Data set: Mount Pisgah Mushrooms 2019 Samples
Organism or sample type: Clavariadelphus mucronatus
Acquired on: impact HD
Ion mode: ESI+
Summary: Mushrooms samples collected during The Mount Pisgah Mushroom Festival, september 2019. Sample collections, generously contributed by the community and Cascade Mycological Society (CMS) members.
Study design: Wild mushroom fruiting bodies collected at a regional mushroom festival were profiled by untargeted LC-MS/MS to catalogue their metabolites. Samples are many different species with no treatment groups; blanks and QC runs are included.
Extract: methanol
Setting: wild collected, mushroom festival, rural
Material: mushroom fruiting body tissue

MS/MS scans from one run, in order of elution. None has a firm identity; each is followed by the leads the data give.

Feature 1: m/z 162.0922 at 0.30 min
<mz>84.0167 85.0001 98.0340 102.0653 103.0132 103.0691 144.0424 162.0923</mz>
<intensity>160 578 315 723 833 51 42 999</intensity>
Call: Formula: undetermined. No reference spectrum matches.

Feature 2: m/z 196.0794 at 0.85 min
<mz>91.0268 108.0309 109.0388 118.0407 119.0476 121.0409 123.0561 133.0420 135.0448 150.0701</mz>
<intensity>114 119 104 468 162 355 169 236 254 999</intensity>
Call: Formula: undetermined. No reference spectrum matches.

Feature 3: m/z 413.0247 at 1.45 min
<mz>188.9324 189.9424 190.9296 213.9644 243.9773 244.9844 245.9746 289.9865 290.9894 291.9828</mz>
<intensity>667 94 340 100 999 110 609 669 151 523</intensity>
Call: Reads as inorganic or metal-containing ion.

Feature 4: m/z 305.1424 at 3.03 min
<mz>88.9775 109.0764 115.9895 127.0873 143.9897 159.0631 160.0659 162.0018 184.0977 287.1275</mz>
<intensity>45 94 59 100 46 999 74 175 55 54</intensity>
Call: By mass alone: 127.0873 C6H11N2O+, 109.0764 C6H9N2+. Formula: undetermined. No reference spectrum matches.

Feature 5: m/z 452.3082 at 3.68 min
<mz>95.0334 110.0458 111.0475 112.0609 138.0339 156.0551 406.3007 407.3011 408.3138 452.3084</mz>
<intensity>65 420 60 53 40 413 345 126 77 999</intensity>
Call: Losses from the precursor: CH2O2 to 406.3007. By mass alone: 156.0551 C9H6N3+. Formula: undetermined. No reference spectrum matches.

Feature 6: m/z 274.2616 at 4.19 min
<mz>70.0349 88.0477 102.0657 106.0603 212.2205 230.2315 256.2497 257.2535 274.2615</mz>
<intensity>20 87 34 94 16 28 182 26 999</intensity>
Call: Losses from the precursor: H2O to 256.2497. By mass alone: 102.0657 C3H8N3O+. Formula: undetermined. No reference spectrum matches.

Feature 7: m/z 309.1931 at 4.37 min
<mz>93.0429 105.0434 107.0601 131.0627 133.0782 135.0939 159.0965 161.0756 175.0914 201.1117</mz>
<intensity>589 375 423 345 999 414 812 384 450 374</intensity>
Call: By mass alone: 107.0601 C6H7N2+. Formula: undetermined. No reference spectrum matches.

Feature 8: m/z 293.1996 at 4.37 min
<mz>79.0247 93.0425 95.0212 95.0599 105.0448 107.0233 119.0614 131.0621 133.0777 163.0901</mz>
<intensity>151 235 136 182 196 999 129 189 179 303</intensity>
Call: By mass alone: 105.0448 C6H5N2+, 95.0599 C5H7N2+. Formula: undetermined. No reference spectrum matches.

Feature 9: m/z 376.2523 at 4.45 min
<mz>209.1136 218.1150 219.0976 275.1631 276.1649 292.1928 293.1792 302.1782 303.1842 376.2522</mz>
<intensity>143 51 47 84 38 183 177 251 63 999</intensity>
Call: Formula candidates: C19H38NO4S+ 0.20. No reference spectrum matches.

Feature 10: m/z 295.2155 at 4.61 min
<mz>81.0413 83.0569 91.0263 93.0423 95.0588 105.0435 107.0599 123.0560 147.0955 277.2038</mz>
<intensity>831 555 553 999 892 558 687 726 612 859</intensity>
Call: Losses from the precursor: H2O to 277.2038. By mass alone: 107.0599 C6H7N2+. Formula: undetermined. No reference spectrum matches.

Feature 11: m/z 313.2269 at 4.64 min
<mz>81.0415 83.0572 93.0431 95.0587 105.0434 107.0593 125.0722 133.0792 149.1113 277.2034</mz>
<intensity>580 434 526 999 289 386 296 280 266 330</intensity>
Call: Formula: undetermined. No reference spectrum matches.

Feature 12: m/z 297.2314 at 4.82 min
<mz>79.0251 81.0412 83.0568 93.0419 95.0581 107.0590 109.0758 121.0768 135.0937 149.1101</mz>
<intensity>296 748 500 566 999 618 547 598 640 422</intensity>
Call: By mass alone: 109.0758 C6H9N2+. Formula: undetermined. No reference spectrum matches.

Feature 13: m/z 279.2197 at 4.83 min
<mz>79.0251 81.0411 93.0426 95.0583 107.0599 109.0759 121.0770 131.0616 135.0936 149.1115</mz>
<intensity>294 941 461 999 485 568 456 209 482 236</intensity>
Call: By mass alone: 109.0759 C6H9N2+. Formula: undetermined. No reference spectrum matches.

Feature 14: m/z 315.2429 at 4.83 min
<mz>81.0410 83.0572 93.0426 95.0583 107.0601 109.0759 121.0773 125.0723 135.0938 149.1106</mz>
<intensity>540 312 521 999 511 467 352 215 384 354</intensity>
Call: By mass alone: 109.0759 C6H9N2+, 107.0601 C6H7N2+. Formula: undetermined. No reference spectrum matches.

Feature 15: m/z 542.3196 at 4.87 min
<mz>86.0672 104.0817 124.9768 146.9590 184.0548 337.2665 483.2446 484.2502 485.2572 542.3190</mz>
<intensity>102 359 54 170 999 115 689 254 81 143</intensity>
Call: Losses from the precursor: C3H9N to 483.2446. By mass alone: 104.0817 C3H10N3O+. Formula: undetermined. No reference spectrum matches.

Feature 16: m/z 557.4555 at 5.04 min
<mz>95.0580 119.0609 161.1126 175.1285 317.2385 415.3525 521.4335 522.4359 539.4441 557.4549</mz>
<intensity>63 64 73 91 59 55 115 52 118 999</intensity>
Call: Losses from the precursor: H2O to 539.4441, 2 H2O to 521.4335. By mass alone: 119.0609 C7H7N2+. Formula: undetermined. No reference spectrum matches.

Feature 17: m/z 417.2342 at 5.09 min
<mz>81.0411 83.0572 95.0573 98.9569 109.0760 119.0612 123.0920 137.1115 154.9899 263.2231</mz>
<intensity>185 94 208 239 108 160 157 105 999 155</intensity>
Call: By mass alone: 123.0920 C7H11N2+, 109.0760 C6H9N2+. Formula: undetermined. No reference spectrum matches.

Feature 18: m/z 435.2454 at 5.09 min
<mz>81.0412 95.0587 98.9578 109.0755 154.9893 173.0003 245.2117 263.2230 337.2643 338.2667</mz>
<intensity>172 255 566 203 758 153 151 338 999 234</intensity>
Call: By mass alone: 109.0755 C6H9N2+. Formula: undetermined. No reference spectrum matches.

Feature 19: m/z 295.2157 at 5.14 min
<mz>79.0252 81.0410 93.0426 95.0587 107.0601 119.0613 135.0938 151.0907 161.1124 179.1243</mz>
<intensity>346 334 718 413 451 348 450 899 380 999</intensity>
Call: By mass alone: 107.0601 C6H7N2+. Formula: undetermined. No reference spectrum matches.

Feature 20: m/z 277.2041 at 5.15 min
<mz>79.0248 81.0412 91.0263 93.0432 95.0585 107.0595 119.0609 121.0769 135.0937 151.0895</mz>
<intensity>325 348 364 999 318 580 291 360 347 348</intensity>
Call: Formula: undetermined. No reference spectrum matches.

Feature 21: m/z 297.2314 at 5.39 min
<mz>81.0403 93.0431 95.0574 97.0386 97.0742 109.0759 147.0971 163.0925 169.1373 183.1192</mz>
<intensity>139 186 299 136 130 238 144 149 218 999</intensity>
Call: By mass alone: 109.0759 C6H9N2+. Formula: undetermined. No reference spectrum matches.

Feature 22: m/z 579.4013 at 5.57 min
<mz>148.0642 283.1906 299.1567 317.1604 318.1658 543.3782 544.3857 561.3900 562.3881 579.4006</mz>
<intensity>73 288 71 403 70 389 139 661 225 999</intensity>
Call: Losses from the precursor: H2O to 561.3900, 2 H2O to 543.3782. Formula: undetermined. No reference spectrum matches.

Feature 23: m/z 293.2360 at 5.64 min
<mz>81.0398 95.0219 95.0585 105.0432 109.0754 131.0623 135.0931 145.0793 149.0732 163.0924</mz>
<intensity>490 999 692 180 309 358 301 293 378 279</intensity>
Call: Formula: undetermined. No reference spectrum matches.

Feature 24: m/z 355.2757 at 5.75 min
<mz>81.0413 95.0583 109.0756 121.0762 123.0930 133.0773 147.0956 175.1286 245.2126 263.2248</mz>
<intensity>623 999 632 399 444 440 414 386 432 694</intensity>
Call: By mass alone: 121.0762 C7H9N2+, 109.0756 C6H9N2+. Formula: undetermined. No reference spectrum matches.

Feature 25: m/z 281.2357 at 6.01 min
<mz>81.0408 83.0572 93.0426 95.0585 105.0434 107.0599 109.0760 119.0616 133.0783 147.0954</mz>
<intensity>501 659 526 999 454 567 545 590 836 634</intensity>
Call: Formula: undetermined. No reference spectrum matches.

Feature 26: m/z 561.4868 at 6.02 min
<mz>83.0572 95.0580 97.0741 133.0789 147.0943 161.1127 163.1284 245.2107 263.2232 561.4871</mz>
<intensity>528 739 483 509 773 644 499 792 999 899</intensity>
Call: Formula: undetermined. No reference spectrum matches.

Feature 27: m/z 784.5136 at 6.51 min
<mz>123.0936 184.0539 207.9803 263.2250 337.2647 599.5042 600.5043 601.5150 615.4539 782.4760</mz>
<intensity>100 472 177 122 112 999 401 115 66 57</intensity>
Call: Probably PS 34:1, C40H76NO10P, as [M+Na]+. Another ion of the same compound would help confirm this.
Peak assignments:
- 601.5150 C37H70NaO4+ (loss of C3H6NO6P)
- 263.2250 C17H29NO+•

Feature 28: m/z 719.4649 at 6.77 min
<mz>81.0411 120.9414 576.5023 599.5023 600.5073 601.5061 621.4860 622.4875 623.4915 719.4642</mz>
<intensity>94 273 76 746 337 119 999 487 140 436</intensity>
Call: Tentatively the lipid PA 36:4 (C39H69O8P, [M+Na]+).
Peak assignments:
- 621.4860 C39H66NaO4+ (loss of H3PO4)
- 599.5023 C37H68NaO4+ (loss of C2HO4P)

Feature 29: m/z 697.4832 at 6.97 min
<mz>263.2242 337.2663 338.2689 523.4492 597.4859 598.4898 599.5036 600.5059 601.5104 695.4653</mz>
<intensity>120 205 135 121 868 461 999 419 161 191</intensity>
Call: Likely formula C39H69O8P ([M+H]+, ion C39H70O8P+).
Peak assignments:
- 599.5036 C39H67O4+ (loss of H3PO4)
- 597.4859 C39H65O4+ (loss of H5O4P)

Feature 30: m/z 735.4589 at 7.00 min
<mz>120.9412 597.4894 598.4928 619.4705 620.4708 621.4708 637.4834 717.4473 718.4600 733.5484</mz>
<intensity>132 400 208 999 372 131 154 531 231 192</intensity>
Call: Ion formula probably C39H69NaO9P+. This scan alone may not settle the call.
